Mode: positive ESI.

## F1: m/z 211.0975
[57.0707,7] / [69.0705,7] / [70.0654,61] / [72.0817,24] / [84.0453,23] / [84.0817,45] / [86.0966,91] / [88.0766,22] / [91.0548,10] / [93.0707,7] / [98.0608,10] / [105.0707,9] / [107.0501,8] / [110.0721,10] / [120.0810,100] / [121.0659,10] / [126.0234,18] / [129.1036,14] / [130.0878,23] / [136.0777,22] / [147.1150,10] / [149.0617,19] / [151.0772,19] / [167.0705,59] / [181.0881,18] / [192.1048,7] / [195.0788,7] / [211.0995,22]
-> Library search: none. No confident formula. Precursor loses CH2O to 181.0881, C2H4O2 to 151.0772. Fragments with one fitting formula: 121.0659 C8H9O+, 120.0810 C8H10N+, 107.0501 C7H7O+, 105.0707 C8H9+, 93.0707 C7H9+, 91.0548 C7H7+, 88.0766 C4H10NO+, 72.0817 C4H10N+, 70.0654 C4H8N+, 69.0705 C5H9+, 57.0707 C4H9+. Elutes at 0.9 min.

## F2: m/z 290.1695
[56.0502,11] C3H6N+ / [70.0660,39] C4H8N+ / [72.0812,49] C4H10N+ / [74.0602,69] C3H8NO+ / [84.0452,32] C4H6NO+ / [84.0815,28] C5H10N+ / [86.0918,15] / [86.0973,100] C5H12N+ / [107.0498,8] C7H7O+ / [110.0719,12] C5H8N3+ / [116.0721,10] / [118.0872,10] C5H12NO2+ / [120.0815,11] C8H10N+ / [121.0294,8] C7H5O2+ / [130.0876,14] C6H12NO2+ / [131.0818,51] C5H11N2O2+ / [132.0666,15] C5H10NO3+ / [132.1035,43] / [136.0771,15] / [143.1198,38] / [146.0287,7] / [158.0651,13] / [159.0785,41] / [165.0199,34] / [167.0348,9] / [189.1260,37] / [199.0931,27] / [245.0998,42]
-> Tentative composition C12H24N3O5+. (p = 0.57). Elutes at 1.3 min.
Possible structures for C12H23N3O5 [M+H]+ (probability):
- Thr-Gly-Ile, CCC(C)C(NC(=O)CNC(=O)C(N)C(C)O)C(=O)O, p=19%
- Thr-Ala-Val, CC(NC(=O)C(N)C(C)O)C(=O)NC(C(=O)O)C(C)C, p=8%
- Thr-Gly-Leu, CC(C)CC(NC(=O)CNC(=O)C(N)C(C)O)C(=O)O, p=5%
- none of these, p=68%

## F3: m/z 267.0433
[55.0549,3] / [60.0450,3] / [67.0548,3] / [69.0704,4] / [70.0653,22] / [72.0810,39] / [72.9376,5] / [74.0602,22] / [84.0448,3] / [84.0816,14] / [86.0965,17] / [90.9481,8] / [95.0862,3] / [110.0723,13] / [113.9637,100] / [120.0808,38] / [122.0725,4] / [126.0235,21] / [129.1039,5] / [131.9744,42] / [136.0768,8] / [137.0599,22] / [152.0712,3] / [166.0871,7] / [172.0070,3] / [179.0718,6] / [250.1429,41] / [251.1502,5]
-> Probably not a sample metabolite as such: iron adduct ion, FeC10H15N2O3+. (p = 0.51). Elutes at 1.4 min.

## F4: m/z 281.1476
[55.0551,3] C4H7+ / [56.0503,4] C3H6N+ / [67.0548,3] C5H7+ / [69.0707,3] C5H9+ / [70.0659,17] C4H8N+ / [72.0816,20] C4H10N+ / [74.0607,4] C3H8NO+ / [84.0453,4] C4H6NO+ / [84.0808,18] C5H10N+ / [86.0964,53] C5H12N+ / [109.1024,14] C8H13+ / [110.0726,10] / [116.0033,3] / [116.0713,4] C5H10NO2+ / [120.0807,18] C8H10N+ / [126.0233,6] / [128.1083,5] C7H14NO+ / [129.1040,12] / [130.0877,4] / [136.0776,12] / [147.0917,28] C9H11N2+ / [147.1146,5] / [160.0803,9] / [173.1307,3] / [187.1454,3] / [200.2031,4] / [264.1263,3] / [281.1494,100] C14H21N2O4+ precursor
-> Likely formula C14H20N2O4 ([M+H]+, ion C14H21N2O4+). Likely class: Carboxylic acids and derivatives. (p = 0.90). Elutes at 1.5 min.

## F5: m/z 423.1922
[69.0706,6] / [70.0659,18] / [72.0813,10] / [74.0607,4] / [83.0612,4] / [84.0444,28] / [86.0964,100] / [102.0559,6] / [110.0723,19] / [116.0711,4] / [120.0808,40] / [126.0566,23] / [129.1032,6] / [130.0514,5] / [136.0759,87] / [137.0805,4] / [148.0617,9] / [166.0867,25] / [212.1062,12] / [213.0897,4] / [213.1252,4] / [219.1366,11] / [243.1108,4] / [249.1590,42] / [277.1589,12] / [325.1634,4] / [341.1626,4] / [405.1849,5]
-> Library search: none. Formula candidates: C24H27N2O5+, score 0.74. The first would be C24H26N2O5 as [M+H]+. Under C24H27N2O5+: main product ions: 277.1589 C20H21O+, 249.1590 C14H21N2O2+, 219.1366 C14H19O2+, 213.0897 C14H13O2+, 212.1062 C14H14NO+, 166.0867 C9H12NO2+, 148.0617 C5H10NO4+, 136.0759 C8H10NO+, 129.1032 C6H13N2O+, 120.0808 C8H10N+, 116.0711 C5H10NO2+, 102.0559 C4H8NO2+, 86.0964 C5H12N+, 84.0444 C4H6NO+, 74.0607 C3H8NO+, 72.0813 C4H10N+, 70.0659 C4H8N+, 69.0706 C5H9+. Elutes at 1.6 min.

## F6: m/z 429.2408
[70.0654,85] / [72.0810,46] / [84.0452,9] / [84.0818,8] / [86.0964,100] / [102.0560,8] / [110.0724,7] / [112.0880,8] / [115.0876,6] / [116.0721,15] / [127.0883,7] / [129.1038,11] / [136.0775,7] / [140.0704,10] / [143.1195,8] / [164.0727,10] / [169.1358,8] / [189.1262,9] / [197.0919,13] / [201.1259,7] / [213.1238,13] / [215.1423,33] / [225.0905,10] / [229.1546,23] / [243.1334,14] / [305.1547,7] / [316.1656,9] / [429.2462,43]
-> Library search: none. Formula candidates: C21H37N2O5S+, score 0.15. Fragments with one fitting formula: 115.0876 C5H11N2O+, 102.0560 C4H8NO2+, 86.0964 C5H12N+, 84.0818 C5H10N+, 84.0452 C4H6NO+, 72.0810 C4H10N+, 70.0654 C4H8N+. Elutes at 1.8 min.

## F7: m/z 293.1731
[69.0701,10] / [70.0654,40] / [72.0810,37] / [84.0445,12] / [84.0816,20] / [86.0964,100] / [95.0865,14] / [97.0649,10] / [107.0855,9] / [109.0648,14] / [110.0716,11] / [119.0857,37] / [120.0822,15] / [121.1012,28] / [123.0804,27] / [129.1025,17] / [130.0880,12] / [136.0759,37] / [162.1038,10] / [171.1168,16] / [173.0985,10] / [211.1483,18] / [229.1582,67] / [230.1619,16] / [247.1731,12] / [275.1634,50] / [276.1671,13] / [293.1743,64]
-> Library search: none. No confident formula. Precursor loses H2O to 275.1634, CH2O2 + H2O to 229.1582. Fragments with one fitting formula: 171.1168 C13H15+, 121.1012 C9H13+, 119.0857 C9H11+, 107.0855 C8H11+, 95.0865 C7H11+, 86.0964 C5H12N+, 84.0816 C5H10N+, 84.0445 C4H6NO+, 72.0810 C4H10N+, 70.0654 C4H8N+, 69.0701 C5H9+. Elutes at 1.9 min.

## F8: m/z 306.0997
[70.0654,15] C4H8N+ / [72.0810,12] C4H10N+ / [79.0544,5] C6H7+ / [84.0809,6] C5H10N+ / [86.0965,20] C5H12N+ / [93.0699,4] C7H9+ / [107.0855,5] C8H11+ / [109.0284,5] C6H5O2+ / [110.0714,6] / [116.0707,4] / [117.0700,7] C9H9+ / [119.0869,4] / [120.0821,3] / [121.0297,6] C7H5O2+ / [125.0249,8] / [126.0220,5] C2H8NO3S+ / [129.1036,3] / [135.0805,39] C9H11O+ / [136.0858,5] / [137.0962,7] C9H13O+ / [145.0652,6] C10H9O+ / [163.0752,100] C10H11O2+ / [164.0794,11] / [181.0860,11] C10H13O3+ / [269.1891,4] / [287.1997,5] / [288.0895,26] C12H18NO5S+ loss of H2O / [289.0918,4]
-> Likely formula C12H19NO6S ([M+H]+, ion C12H20NO6S+). (p = 0.77). Elutes at 2.0 min.

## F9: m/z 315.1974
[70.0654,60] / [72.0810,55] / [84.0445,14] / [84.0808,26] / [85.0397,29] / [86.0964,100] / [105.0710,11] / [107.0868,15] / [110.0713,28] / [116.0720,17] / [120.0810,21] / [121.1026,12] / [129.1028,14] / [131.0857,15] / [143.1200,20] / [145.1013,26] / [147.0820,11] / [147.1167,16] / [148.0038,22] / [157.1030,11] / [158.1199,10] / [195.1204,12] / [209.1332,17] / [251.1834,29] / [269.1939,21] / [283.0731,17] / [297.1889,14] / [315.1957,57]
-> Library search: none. No confident formula. Precursor loses H2O to 297.1889, CH2O2 to 269.1939, CH2O2 + H2O to 251.1834. Fragments with one fitting formula: 147.1167 C11H15+, 145.1013 C11H13+, 131.0857 C10H11+, 120.0810 C8H10N+, 107.0868 C8H11+, 105.0710 C8H9+, 86.0964 C5H12N+, 85.0397 C3H5N2O+, 84.0808 C5H10N+, 84.0445 C4H6NO+, 72.0810 C4H10N+, 70.0654 C4H8N+. Elutes at 2.1 min.

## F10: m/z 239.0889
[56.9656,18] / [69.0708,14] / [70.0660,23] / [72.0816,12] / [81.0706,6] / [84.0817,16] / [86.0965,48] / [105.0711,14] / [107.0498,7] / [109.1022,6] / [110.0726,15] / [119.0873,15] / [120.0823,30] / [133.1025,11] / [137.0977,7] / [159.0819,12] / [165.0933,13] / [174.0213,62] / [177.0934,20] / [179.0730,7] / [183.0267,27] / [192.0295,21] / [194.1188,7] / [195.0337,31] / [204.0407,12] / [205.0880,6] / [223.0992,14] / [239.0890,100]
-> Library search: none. No confident formula. Precursor loses C4H8 to 183.0267. Fragments with one fitting formula: 109.1022 C8H13+, 86.0965 C5H12N+, 81.0706 C6H9+, 69.0708 C5H9+. Elutes at 2.1 min.

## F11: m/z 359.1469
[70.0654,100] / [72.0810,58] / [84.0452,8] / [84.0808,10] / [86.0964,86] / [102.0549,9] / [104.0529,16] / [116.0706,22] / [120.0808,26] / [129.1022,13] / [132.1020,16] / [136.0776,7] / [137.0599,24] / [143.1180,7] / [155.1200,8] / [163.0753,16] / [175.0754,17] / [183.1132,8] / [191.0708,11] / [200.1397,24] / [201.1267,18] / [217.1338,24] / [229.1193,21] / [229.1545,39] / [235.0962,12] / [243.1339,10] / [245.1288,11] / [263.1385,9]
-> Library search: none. No confident formula. Fragments with one fitting formula: 120.0808 C8H10N+, 116.0706 C5H10NO2+, 102.0549 C4H8NO2+, 86.0964 C5H12N+, 84.0808 C5H10N+, 84.0452 C4H6NO+, 72.0810 C4H10N+, 70.0654 C4H8N+. Elutes at 2.1 min.

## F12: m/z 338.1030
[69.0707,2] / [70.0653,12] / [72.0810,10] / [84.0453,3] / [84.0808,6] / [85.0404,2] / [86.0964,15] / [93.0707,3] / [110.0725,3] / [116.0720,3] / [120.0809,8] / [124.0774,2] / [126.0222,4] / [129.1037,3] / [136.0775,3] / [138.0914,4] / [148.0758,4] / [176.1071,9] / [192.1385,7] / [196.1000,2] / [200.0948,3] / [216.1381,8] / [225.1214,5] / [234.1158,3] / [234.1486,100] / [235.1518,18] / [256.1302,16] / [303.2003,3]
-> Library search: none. No confident formula. Fragments with one fitting formula: 120.0809 C8H10N+, 86.0964 C5H12N+, 84.0808 C5H10N+, 72.0810 C4H10N+, 70.0653 C4H8N+. Elutes at 2.2 min.

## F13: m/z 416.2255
[70.0654,28] C4H8N+ / [72.0810,36] C4H10N+ / [74.0609,4] C3H8NO+ / [84.0445,5] C4H6NO+ / [84.0809,8] C5H10N+ / [86.0965,100] C5H12N+ / [102.0560,4] C4H8NO2+ / [110.0714,28] C5H8N3+ / [116.0708,7] C5H10NO2+ / [120.0663,6] C4H10NO3+ / [120.0808,19] C8H10N+ / [123.1169,12] C9H15+ / [126.0235,6] / [129.1038,5] / [136.0762,5] C8H10NO+ / [143.1181,6] C7H15N2O+ / [145.0515,5] C7H5N4+ / [159.1152,5] / [172.0739,5] / [187.1082,7] C8H15N2O3+ / [202.1077,21] / [216.1234,15] / [223.1565,5] C11H19N4O+ / [229.1582,4] C16H21O+ / [251.1501,8] C12H19N4O2+ / [294.0100,5] / [312.0208,7] / [416.2279,16] C21H30N5O4+ precursor
-> Tentative composition C21H30N5O4+. This scan alone may not settle the call. (p = 0.58). Elutes at 2.3 min.

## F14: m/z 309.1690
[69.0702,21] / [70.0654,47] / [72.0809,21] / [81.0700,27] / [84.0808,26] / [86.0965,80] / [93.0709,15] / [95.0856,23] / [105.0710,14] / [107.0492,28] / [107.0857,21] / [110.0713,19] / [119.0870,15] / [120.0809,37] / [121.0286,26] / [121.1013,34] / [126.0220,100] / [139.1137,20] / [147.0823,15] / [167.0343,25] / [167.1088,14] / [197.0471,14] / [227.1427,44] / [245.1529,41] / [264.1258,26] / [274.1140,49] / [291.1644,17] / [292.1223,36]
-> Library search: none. No confident formula. Precursor loses CH2O2 + H2O to 245.1529. Fragments with one fitting formula: 121.1013 C9H13+, 120.0809 C8H10N+, 107.0857 C8H11+, 105.0710 C8H9+, 95.0856 C7H11+, 93.0709 C7H9+, 86.0965 C5H12N+, 84.0808 C5H10N+, 81.0700 C6H9+, 72.0809 C4H10N+, 70.0654 C4H8N+, 69.0702 C5H9+. Elutes at 2.4 min.

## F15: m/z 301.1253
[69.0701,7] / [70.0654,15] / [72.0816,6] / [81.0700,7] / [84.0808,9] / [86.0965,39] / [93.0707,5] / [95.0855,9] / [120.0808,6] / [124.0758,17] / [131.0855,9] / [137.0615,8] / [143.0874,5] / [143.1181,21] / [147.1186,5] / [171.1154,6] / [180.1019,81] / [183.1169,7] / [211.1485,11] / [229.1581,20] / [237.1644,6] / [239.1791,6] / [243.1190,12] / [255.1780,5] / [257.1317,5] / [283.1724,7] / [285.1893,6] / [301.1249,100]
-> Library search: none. No confident formula. Fragments with one fitting formula: 131.0855 C10H11+, 120.0808 C8H10N+, 95.0855 C7H11+, 93.0707 C7H9+, 86.0965 C5H12N+, 84.0808 C5H10N+, 81.0700 C6H9+, 72.0816 C4H10N+, 70.0654 C4H8N+, 69.0701 C5H9+. Elutes at 2.5 min.

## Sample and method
Organism: Mus musculus
Instrument: Q-Exactive
Preparation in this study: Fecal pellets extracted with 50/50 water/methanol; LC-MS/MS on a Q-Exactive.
Run details: cage: 2; treatment: intermittent hypoxia (IHH); setting: In chamber; material: feces; medium: high-fat diet; dose: 8 weeks; latitude and longitude as deposited: 32.84 N, 117.26 W; extract: 50/50 water/methanol; time: collection 7; genotype: LDLR knockout
Dataset: Mouse Fecal Metabolites
